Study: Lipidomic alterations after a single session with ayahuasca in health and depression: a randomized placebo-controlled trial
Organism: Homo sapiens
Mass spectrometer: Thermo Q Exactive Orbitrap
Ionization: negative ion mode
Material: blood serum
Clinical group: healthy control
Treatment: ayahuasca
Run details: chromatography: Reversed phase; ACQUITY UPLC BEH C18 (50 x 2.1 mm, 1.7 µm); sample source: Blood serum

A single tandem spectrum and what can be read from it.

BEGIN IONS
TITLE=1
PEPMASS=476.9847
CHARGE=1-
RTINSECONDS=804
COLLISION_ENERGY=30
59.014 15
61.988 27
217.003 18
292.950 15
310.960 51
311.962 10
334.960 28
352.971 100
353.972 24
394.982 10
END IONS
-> Reads as inorganic or metal-containing ion.
